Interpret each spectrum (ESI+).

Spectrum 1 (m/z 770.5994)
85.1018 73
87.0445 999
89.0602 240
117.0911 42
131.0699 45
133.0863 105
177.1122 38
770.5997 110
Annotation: Small ions: 133.0863 C6H13O3+, 89.0602 C4H9O2+, 87.0445 C4H7O2+, 85.1018 C6H13+. Possible markers: 89.0602 (polyethylene glycol unit). Observed at 8.7 min.

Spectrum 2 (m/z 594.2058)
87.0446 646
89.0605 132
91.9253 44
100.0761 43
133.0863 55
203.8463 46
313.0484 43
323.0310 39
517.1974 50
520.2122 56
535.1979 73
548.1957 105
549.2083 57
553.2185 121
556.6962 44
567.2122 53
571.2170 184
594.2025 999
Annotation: Small ions: 133.0863 C6H13O3+, 100.0761 C5H10NO+, 89.0605 C4H9O2+, 87.0446 C4H7O2+. Possible markers: 89.0605 (polyethylene glycol unit). Observed at 9.0 min.

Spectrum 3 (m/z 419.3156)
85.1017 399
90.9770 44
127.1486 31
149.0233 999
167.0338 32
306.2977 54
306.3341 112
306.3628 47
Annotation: Likely Diisononyl phthalate, CC(C)CCCCCCOC(=O)c1ccccc1C(=O)OCCCCCCC(C)C or a close isomer (C26H42O4, [M+H]+). Estimated probability 0.84. Observed at 10.6 min.
Fragment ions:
85.1017 = C6H13+
149.0233 = C8H5O3+
Candidates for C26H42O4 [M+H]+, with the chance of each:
Diisononyl phthalate, CC(C)CCCCCCOC(=O)c1ccccc1C(=O)OCCCCCCC(C)C (0.31)
Bis(3,5,5-trimethylhexyl) phthalate, CC(CCOC(=O)c1ccccc1C(=O)OCCC(C)CC(C)(C)C)CC(C)(C)C (0.04)
other (0.65)

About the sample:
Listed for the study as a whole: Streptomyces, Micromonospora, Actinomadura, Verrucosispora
Instrument: Q Exactive
Study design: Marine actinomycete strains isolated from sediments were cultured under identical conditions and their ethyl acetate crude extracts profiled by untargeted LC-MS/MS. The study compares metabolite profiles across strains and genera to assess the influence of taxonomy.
Sample: time: 7 days; method: Q Exactive, C18, positive mode; strain: PTE-011; material: bacterial culture crude extract; extract: ethyl acetate; medium: medium A1
Title: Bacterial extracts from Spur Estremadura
